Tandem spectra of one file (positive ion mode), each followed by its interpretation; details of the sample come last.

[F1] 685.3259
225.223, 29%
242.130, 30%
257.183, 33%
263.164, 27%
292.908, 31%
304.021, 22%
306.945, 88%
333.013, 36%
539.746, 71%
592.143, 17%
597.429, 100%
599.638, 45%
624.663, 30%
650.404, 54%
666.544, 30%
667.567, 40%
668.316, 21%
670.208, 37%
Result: Likely siloxane background ion. This scan alone may not settle the call. Retention 47.7 min.

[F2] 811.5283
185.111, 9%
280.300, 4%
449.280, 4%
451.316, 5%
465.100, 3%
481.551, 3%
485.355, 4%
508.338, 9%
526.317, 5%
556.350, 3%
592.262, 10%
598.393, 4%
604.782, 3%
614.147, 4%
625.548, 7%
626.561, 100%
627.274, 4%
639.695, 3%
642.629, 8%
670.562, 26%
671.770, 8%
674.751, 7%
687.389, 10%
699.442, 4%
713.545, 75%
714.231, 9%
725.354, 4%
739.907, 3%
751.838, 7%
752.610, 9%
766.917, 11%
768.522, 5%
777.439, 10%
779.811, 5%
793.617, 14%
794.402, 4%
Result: Best ion formula, uncertain: C44H77NO10P+. The selected precursor is its M+1 isotope peak. Retention 47.8 min.

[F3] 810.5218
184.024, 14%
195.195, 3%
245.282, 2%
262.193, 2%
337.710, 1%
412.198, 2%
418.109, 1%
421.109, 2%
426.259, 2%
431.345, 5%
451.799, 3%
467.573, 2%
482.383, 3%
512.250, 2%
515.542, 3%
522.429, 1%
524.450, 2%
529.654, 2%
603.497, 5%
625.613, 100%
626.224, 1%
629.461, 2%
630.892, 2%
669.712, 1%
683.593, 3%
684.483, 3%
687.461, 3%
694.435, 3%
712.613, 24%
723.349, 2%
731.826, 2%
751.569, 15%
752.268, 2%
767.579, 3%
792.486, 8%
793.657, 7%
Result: Best ion formula, uncertain: C42H78NNaO10P+. Some main peaks are unassigned, so the spectrum may be mixed. Retention 47.9 min.

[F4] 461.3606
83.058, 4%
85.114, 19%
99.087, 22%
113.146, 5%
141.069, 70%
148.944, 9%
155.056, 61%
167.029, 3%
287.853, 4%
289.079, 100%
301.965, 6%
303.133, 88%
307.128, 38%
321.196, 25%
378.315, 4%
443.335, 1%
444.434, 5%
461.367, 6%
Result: Ion formula C29H49O4+; adduct and structure open. This scan alone may not settle the call. Some main peaks are unassigned, so the spectrum may be mixed. Retention 47.9 min.

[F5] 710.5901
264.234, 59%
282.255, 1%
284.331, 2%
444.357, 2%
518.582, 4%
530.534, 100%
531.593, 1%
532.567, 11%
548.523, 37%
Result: Ion formula C42H80NO7+; adduct and structure open. This scan alone may not settle the call. Retention 47.9 min.

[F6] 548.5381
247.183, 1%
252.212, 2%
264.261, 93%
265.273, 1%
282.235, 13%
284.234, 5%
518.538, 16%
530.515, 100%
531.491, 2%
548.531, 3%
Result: Best ion formula, uncertain: C36H70NO2+. This scan alone may not settle the call. Some main peaks are unassigned, so the spectrum may be mixed. Retention 48.0 min.

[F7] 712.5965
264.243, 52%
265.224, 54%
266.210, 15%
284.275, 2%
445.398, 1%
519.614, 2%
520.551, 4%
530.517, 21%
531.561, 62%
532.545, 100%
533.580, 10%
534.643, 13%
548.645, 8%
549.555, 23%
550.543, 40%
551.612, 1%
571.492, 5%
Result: Best ion formula, uncertain: C42H80NO7+. The selected precursor is its M+2 isotope peak. Retention 48.0 min.

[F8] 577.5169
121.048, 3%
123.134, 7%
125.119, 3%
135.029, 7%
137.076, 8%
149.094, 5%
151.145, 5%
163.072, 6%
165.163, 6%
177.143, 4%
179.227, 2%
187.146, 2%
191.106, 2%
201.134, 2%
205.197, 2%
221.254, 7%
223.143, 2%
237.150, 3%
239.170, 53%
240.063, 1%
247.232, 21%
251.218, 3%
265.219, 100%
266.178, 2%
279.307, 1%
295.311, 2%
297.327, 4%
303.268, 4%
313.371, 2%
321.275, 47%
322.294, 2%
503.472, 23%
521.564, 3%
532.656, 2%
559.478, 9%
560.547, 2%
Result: Ion formula C37H69O4+; adduct and structure open. This scan alone may not settle the call. Retention 48.1 min.

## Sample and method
Source: Mus musculus
Acquired on: LTQ Orbitrap Velos
Study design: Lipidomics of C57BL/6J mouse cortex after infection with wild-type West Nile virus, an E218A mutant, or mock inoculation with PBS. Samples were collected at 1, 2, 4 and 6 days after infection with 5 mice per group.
Sample metadata: method: LC-MS/MS lipidomics, positive mode, C18 150 mm; time: 6 days; extract: MPLEx chloroform/methanol, lipid phase; strain: C57BL/6J; treatment: mock (PBS); material: brain cortex
Data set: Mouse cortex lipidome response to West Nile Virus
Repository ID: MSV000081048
